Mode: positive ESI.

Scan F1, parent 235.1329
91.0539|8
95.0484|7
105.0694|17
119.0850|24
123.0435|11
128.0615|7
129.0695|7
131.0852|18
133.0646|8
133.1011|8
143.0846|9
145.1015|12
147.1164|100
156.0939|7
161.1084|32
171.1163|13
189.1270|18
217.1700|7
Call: Losses from the precursor: CH2O2 to 189.1270, CH2O2 + H2O to 171.1163. Assigned ions: 189.1270 C13H17O+, 147.1164 C11H15+, 131.0852 C10H11+, 119.0850 C9H11+. C14H19O3+; most likely C14H18O3 as [M+H]+. No structure assigned. Retention 11.5 min.
Chance of each structure for C14H18O3 [M+H]+: CC1=C2CC3CC(=O)OC3CC(C)C2CC1=O (0.09); CC(C)C1=CCC2C(=O)OC3CC(=O)CCC132 (0.05); CC1=C2C3OC(=O)CC3CCC2(C)C(=O)CC1 (0.04); CC1CCC2C3(C)C(=O)OC4CC(=O)C12CC43 (0.04); C=C1C(=O)OC2CC(C)C3CCC(=O)C3CC12 (0.04); something else (0.74)

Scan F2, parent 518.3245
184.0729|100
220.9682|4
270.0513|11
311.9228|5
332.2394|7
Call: Tentatively the lipid LPC 18:3 (C26H48NO7P, [M+H]+). Retention 12.0 min.

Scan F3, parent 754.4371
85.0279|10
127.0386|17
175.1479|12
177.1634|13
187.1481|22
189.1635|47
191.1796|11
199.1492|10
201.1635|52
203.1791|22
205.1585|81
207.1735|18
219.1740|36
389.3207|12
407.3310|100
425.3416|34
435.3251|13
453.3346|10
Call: Fragment formulas: 205.1585 C14H21O+, 201.1635 C15H21+, 189.1635 C14H21+. C39H64NO13+; most likely C39H60O13 as [M+NH4]+. No structure assigned. Class: Prenol lipids. Retention 12.2 min.

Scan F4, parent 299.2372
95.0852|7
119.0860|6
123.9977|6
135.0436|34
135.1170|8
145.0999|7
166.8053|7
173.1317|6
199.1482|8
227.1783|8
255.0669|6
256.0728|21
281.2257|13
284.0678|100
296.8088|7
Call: Losses from the precursor: H2O to 281.2257. Best ion formula, uncertain: C21H31O+. The call may need more than this one scan. Some main peaks are unassigned, so the spectrum may be mixed. Retention 12.4 min.

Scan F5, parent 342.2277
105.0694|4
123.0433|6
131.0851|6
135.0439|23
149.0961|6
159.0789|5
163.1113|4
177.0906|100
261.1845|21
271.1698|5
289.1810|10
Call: Ranked ion formulas (unconfirmed): C18H32NO5+, score 0.89. Top candidate: [M+H]+ of C18H31NO5. Under C18H32NO5+: fragments: 261.1845 C17H25O2+, 177.0906 C11H13O2+, 149.0961 C10H13O+, 135.0439 C8H7O2+, 131.0851 C10H11+, 123.0433 C7H7O2+. Retention 13.3 min.

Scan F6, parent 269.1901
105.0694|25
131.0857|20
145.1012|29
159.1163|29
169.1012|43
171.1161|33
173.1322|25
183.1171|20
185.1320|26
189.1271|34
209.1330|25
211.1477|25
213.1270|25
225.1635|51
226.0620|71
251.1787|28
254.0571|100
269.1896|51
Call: Losses from the precursor: H2O to 251.1787, C4H8 to 213.1270. Assigned ions: 225.1635 C17H21+, 189.1271 C13H17O+, 169.1012 C13H13+. Composition C19H25O+; not identified further. Retention 11.1 min.

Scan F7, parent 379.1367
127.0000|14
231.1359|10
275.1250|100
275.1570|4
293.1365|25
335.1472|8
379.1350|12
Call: Main product ions: 293.1365 C16H21O5+, 275.1250 C14H20NaO4+, 127.0000 C3H4NaO4+. Best ion formula, uncertain: C17H24NaO8+. Retention 11.3 min.

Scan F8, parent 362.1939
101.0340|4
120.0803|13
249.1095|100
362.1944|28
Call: Best ion formula, uncertain: C18H29NNaO5+. A better scan would help confirm this. Retention 11.5 min.

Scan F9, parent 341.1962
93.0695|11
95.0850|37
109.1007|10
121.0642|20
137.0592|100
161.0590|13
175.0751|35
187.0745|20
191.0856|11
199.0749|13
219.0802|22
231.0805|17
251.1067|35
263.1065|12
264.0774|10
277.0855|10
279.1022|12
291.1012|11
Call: Small ions: 137.0592 C8H9O2+, 121.0642 C8H9O+, 109.1007 C8H13+, 95.0850 C7H11+, 93.0695 C7H9+. Ranked ion formulas (unconfirmed): C18H29O6+, score 0.38. Retention 11.0 min.

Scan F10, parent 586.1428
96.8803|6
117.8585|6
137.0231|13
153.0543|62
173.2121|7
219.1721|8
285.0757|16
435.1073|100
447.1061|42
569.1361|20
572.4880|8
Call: Best ion formula, uncertain: C32H25O11+. What was isolated is the M+1 isotope of that ion. Retention 12.0 min.

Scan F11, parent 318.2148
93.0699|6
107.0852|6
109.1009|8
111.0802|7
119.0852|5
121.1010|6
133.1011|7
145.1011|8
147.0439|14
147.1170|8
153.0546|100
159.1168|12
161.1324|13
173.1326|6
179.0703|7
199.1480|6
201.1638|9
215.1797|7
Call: Small ions: 161.1324 C12H17+, 133.1011 C10H13+, 111.0802 C7H11O+, 109.1009 C8H13+, 107.0852 C8H11+. Retention 11.5 min.

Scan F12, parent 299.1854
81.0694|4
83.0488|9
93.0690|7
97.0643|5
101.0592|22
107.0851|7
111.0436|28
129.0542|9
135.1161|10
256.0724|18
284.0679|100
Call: Best ion formula, uncertain: C16H27O5+. The call may need more than this one scan. Retention 12.9 min.

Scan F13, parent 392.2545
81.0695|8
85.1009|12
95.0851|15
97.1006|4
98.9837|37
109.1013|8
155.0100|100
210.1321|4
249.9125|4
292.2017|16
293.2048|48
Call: Composition C21H34N3O4+; not identified further. A better scan would help confirm this. Retention 12.8 min.

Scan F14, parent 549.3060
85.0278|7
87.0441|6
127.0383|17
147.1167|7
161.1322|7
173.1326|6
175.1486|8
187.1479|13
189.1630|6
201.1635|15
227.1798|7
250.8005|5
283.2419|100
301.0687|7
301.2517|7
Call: Peaks explained: 283.2419 C21H31+, 201.1635 C15H21+, 127.0383 C6H7O3+. Best ion formula, uncertain: C30H45O9+. Class: Steroids and steroid derivatives. Retention 11.7 min.

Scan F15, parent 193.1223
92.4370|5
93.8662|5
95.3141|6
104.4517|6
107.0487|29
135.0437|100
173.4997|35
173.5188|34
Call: Fragments: 135.0437 C8H7O2+, 107.0487 C7H7O+. C12H17O2+; most likely C12H16O2 as [M+H]+. No structure assigned. Retention 11.8 min.
Chance of each structure for C12H16O2 [M+H]+: Benzyl isovalerate, CC(C)CC(=O)OCc1ccccc1 (0.34); something else (0.66)

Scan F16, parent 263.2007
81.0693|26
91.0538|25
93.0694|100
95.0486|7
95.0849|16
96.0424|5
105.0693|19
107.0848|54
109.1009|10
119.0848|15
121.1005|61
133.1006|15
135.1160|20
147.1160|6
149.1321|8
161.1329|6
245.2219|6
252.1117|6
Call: Peaks explained: 121.1005 C9H13+, 93.0694 C7H9+. Tentatively the lipid FA 17:3;O (C17H28O3, [M+H-H2O]+). Retention 12.8 min.

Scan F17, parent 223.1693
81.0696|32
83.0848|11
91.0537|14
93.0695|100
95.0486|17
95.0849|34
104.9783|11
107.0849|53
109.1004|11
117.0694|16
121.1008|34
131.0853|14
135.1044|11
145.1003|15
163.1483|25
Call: Losses from the precursor: C2H4O2 to 163.1483. Assigned ions: 107.0849 C8H11+, 93.0695 C7H9+. C14H23O2+; most likely C14H22O2 as [M+H]+. No structure assigned. Retention 12.4 min.

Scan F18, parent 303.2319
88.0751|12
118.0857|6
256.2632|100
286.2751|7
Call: Small ions: 88.0751 C4H10NO+. Retention 12.9 min.

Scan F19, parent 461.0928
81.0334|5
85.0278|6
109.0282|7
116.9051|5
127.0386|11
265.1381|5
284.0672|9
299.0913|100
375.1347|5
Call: Small ions: 127.0386 C6H7O3+, 109.0282 C6H5O2+, 85.0278 C4H5O2+. Retention 11.6 min.

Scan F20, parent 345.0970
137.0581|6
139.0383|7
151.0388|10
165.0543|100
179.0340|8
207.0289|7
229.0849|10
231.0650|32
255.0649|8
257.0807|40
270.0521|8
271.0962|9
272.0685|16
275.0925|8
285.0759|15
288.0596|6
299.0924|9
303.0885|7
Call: Losses from the precursor: C2H4O2 to 285.0759. Fragment formulas: 257.0807 C15H13O4+, 231.0650 C13H11O4+, 229.0849 C14H13O3+, 165.0543 C9H9O3+. C18H17O7+; most likely C18H16O7 as [M+H]+. No structure assigned. Retention 11.4 min.
Chance of each structure for C18H16O7 [M+H]+: Trypacidin, COC(=O)C1=CC(=O)C=C(OC)C12Oc1cc(C)cc(OC)c1C2=O (0.16); something else (0.84)

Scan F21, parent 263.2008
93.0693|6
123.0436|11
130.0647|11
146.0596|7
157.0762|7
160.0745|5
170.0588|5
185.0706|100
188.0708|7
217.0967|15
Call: Small ions: 123.0436 C7H7O2+, 93.0693 C7H9+. Retention 10.9 min.

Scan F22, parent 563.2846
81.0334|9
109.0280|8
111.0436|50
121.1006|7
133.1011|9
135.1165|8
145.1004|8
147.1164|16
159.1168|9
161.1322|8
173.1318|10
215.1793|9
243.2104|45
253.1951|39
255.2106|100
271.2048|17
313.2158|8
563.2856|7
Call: Peaks explained: 255.2106 C19H27+, 111.0436 C6H7O2+. Best ion formula, uncertain: C30H43O10+. Retention 12.4 min.

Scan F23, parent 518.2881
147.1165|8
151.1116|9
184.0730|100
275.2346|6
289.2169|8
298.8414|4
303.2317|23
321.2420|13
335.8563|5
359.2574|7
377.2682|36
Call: Losses from the precursor: C2H8NO4P to 377.2682. Main product ions: 377.2682 C23H37O4+, 303.2317 C20H31O2+, 184.0730 C5H15NO4P+. Best ion formula, uncertain: C25H45NO8P+. Retention 12.4 min.

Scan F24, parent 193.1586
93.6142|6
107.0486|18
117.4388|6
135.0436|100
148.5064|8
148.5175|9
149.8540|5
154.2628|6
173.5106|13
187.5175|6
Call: Best ion formula, uncertain: C13H21O+. Some main peaks are unassigned, so the spectrum may be mixed. Retention 12.0 min.

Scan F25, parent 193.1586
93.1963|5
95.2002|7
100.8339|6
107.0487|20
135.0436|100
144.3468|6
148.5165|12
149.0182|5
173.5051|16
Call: Best ion formula, uncertain: C13H21O+. Some main peaks are unassigned, so the spectrum may be mixed. Retention 11.8 min.

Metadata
Organism: Sorghum bicolor
Mass spectrometer: Orbitrap Fusion
Sample: method: HSS T3 reversed-phase LC, positive ESI, Orbitrap Fusion; material: root; strain: accession PI29
Dataset: Sorghum Root Metabolomics
